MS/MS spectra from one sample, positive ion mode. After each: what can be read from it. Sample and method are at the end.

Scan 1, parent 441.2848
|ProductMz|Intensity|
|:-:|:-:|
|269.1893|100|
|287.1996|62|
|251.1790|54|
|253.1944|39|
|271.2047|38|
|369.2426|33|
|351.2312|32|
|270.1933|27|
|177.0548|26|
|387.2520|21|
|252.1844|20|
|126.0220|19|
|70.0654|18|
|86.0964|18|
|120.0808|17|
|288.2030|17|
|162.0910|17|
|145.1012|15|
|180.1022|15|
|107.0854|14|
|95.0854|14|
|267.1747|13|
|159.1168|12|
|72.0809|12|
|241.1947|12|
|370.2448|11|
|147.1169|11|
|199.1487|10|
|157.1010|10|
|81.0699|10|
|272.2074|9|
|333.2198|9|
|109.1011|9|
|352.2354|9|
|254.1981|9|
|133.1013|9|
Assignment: Neutral losses: 3 H2O to 387.2520. Small ions: 159.1168 C12H15+, 157.1010 C12H13+, 147.1169 C11H15+, 145.1012 C11H13+, 133.1013 C10H13+, 120.0808 C8H10N+, 109.1011 C8H13+, 107.0854 C8H11+, 95.0854 C7H11+, 86.0964 C5H12N+, 81.0699 C6H9+, 72.0809 C4H10N+, 70.0654 C4H8N+. Often a marker: 120.0808 (phenylalanine immonium), 86.0964 (leucine or isoleucine immonium), 70.0654 (proline immonium); isomers are possible. No confident formula. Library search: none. tR 177 s.

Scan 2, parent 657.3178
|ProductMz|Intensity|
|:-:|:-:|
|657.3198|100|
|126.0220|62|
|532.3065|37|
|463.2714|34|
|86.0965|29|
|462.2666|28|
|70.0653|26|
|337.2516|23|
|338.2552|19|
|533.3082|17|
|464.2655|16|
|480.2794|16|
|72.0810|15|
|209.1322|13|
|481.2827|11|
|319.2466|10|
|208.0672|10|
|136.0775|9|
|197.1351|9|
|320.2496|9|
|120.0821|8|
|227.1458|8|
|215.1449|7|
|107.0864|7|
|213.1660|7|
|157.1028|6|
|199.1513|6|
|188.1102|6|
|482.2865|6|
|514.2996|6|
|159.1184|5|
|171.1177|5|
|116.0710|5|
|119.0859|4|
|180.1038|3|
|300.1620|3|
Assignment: Small ions: 171.1177 C13H15+, 119.0859 C9H11+, 116.0710 C5H10NO2+, 107.0864 C8H11+, 86.0965 C5H12N+, 72.0810 C4H10N+, 70.0653 C4H8N+. Often a marker: 86.0965 (leucine or isoleucine immonium), 70.0653 (proline immonium); isomers are possible. No confident formula. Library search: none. tR 178 s.

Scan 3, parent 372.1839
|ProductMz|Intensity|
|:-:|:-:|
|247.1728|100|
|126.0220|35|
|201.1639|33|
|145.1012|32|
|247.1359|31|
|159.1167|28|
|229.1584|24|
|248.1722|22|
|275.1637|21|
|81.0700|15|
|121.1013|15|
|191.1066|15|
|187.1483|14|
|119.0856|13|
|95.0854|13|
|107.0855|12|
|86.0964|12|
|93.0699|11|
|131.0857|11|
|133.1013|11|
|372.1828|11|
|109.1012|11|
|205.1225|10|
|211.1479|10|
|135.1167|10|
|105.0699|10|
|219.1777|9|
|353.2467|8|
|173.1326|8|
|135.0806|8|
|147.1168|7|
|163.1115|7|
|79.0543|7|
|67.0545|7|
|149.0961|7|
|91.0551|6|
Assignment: Best ion formula, uncertain: C18H30NO5S+. Estimated probability 0.54. tR 179 s.
Peak formulas, by exact mass: 67.0545: C5H7+; 79.0543: C6H7+; 81.0700: C6H9+; 86.0964: C5H12N+; 91.0551: C7H7+; 93.0699: C7H9+; 95.0854: C7H11+; 105.0699: C8H9+; 107.0855: C8H11+; 109.1012: C8H13+; 119.0856: C9H11+; 121.1013: C9H13+; 126.0220: C2H8NO3S+; 131.0857: C10H11+; 133.1013: C10H13+; 135.0806: C9H11O+; 135.1167: C10H15+; 145.1012: C11H13+; 147.1168: C11H15+; 149.0961: C10H13O+; 159.1167: C12H15+; 163.1115: C11H15O+; 173.1326: C13H17+; 187.1483: C14H19+; 191.1066: C12H15O2+; 201.1639: C15H21+; 205.1225: C13H17O2+; 211.1479: C16H19+; 219.1777: C12H27OS+; 229.1584: C16H21O+; 247.1359: C12H23O3S+; 247.1728: C13H27O2S+; 275.1637: C17H23O3+ (CH7NO2S lost); 372.1828: C18H30NO5S+ (precursor)

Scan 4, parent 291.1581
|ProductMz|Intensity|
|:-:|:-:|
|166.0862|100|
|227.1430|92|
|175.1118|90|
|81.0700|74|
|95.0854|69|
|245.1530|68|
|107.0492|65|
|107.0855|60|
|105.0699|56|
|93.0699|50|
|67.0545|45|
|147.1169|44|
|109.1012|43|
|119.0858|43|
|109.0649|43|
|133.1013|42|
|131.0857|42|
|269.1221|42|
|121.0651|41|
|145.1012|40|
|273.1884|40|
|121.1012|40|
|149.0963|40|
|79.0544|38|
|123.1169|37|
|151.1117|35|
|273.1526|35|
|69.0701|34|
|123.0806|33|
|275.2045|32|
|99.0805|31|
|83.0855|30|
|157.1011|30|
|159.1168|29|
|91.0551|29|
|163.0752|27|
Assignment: Neutral losses: CH2O2 to 245.1530, CH2O2 + H2O to 227.1430, C5H8O4 to 159.1168, C6H10O4 to 145.1012. Small ions: 159.1168 C12H15+, 157.1011 C12H13+, 147.1169 C11H15+, 145.1012 C11H13+, 133.1013 C10H13+, 131.0857 C10H11+, 123.1169 C9H15+, 121.1012 C9H13+, 119.0858 C9H11+, 109.1012 C8H13+, 107.0855 C8H11+, 105.0699 C8H9+, 95.0854 C7H11+, 93.0699 C7H9+, 91.0551 C7H7+, 83.0855 C6H11+, 81.0700 C6H9+, 79.0544 C6H7+, 69.0701 C5H9+, 67.0545 C5H7+. Often a marker: 91.0551 (benzyl or tropylium); isomers are possible. No confident formula. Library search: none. tR 180 s.

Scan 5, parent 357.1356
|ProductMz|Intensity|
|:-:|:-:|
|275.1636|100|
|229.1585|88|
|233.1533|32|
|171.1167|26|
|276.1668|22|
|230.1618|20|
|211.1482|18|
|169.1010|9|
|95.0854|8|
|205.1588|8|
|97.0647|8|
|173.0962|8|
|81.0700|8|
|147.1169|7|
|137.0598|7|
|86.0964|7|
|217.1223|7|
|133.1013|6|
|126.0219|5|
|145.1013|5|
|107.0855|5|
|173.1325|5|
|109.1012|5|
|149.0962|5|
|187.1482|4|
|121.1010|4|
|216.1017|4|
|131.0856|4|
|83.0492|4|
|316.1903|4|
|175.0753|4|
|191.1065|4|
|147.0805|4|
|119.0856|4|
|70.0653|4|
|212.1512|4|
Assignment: Small ions: 171.1167 C13H15+, 169.1010 C13H13+, 147.1169 C11H15+, 133.1013 C10H13+, 95.0854 C7H11+, 86.0964 C5H12N+, 81.0700 C6H9+. Tentative formulas, best first: C13H27ClN2O5P+ (100% of fragment height). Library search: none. tR 180 s.

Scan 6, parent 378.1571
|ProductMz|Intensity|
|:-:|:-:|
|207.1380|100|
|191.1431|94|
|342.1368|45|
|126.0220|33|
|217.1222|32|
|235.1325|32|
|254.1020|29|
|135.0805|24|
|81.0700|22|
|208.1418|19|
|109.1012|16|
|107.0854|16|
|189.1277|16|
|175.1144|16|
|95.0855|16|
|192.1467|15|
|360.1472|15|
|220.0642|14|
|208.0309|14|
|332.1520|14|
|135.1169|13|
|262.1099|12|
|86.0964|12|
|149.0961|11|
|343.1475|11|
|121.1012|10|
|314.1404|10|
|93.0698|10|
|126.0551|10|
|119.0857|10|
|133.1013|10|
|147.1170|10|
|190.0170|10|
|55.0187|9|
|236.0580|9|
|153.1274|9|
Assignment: Best ion formula, uncertain: C16H28NO7S+. Estimated probability 0.52. tR 180 s.
Peak formulas, by exact mass: 55.0187: C3H3O+; 81.0700: C6H9+; 86.0964: C5H12N+; 93.0698: C7H9+; 95.0855: C7H11+; 107.0854: C8H11+; 109.1012: C8H13+; 119.0857: C9H11+; 121.1012: C9H13+; 126.0220: C2H8NO3S+; 126.0551: C6H8NO2+; 133.1013: C10H13+; 135.0805: C9H11O+; 135.1169: C10H15+; 147.1170: C11H15+; 149.0961: C10H13O+; 153.1274: C10H17O+; 175.1144: C9H19OS+; 189.1277: C13H17O+; 190.0170: C6H8NO4S+; 191.1431: C13H19O+; 207.1380: C13H19O2+; 217.1222: C14H17O2+; 220.0642: C8H14NO4S+; 235.1325: C14H19O3+; 236.0580: C8H14NO5S+; 254.1020: C12H16NO5+; 262.1099: C11H20NO4S+; 314.1404: C15H24NO4S+ (CH2O2 + H2O lost); 332.1520: C15H26NO5S+ (CH2O2 lost); 342.1368: C16H24NO5S+ (2 H2O lost); 343.1475: C16H25NO5S+•; 360.1472: C16H26NO6S+ (H2O lost)

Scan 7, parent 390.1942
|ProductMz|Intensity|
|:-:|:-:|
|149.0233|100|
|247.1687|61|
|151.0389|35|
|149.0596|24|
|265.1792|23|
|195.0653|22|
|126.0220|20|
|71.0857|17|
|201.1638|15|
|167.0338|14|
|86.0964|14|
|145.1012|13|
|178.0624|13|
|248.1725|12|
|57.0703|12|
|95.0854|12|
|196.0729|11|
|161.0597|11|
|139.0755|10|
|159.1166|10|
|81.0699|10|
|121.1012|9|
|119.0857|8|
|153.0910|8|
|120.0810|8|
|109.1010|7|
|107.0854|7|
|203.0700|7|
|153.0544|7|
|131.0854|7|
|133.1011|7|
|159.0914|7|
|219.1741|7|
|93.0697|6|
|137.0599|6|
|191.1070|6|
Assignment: Tentative formulas, best first: C18H32NO6S+ (96% of fragment height). Top candidate: [M+H]+ of C18H31NO6S. Under C18H32NO6S+: peaks explained: 265.1792 C16H25O3+, 247.1687 C16H23O2+, 219.1741 C15H23O+, 203.0700 C12H11O3+, 201.1638 C15H21+, 195.0653 C10H11O4+, 191.1070 C12H15O2+, 167.0338 C8H7O4+, 161.0597 C10H9O2+, 159.1166 C12H15+, 153.0910 C9H13O2+, 153.0544 C8H9O3+, 151.0389 C8H7O3+, 149.0596 C9H9O2+, 149.0233 C8H5O3+, 145.1012 C11H13+, 139.0755 C8H11O2+, 137.0599 C8H9O2+, 133.1011 C10H13+, 131.0854 C10H11+, 126.0220 C2H8NO3S+, 121.1012 C9H13+, 120.0810 C8H10N+, 119.0857 C9H11+, 109.1010 C8H13+, 107.0854 C8H11+, 95.0854 C7H11+, 93.0697 C7H9+, 86.0964 C5H12N+, 81.0699 C6H9+, 71.0857 C5H11+, 57.0703 C4H9+. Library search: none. tR 181 s.

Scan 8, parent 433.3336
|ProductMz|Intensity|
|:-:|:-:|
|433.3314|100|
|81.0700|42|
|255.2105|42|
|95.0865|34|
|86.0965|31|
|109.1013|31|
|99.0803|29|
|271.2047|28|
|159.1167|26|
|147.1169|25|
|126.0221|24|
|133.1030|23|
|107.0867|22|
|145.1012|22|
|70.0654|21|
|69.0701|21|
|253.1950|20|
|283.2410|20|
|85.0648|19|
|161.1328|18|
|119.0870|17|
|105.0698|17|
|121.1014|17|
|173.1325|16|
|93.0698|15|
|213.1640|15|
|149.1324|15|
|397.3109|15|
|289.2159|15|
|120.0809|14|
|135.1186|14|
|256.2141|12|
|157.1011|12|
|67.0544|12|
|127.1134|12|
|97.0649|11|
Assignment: Neutral losses: 2 H2O to 397.3109. Small ions: 173.1325 C13H17+, 161.1328 C12H17+, 159.1167 C12H15+, 157.1011 C12H13+, 149.1324 C11H17+, 147.1169 C11H15+, 145.1012 C11H13+, 121.1014 C9H13+, 120.0809 C8H10N+, 109.1013 C8H13+, 107.0867 C8H11+, 105.0698 C8H9+, 95.0865 C7H11+, 93.0698 C7H9+, 86.0965 C5H12N+, 81.0700 C6H9+, 70.0654 C4H8N+, 69.0701 C5H9+, 67.0544 C5H7+. Often a marker: 120.0809 (phenylalanine immonium), 86.0965 (leucine or isoleucine immonium), 70.0654 (proline immonium); isomers are possible. No confident formula. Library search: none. tR 181 s.

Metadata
Organism or sample type: Mus musculus
MS platform: Q-Exactive
Preparation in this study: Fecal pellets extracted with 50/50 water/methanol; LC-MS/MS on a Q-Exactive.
Treatment: intermittent hypoxia (IHH)
Medium: high-fat diet
Extract: 50/50 water/methanol
Genotype: LDLR knockout
Setting: In chamber
Time: collection 9
Dose: 4 weeks
Material: feces
Latitude and longitude as deposited: 32.84 N, 117.26 W
Cage: 10
Project: Mouse Fecal Metabolites
Keywords: Mouse, Fecal, Feces
Repository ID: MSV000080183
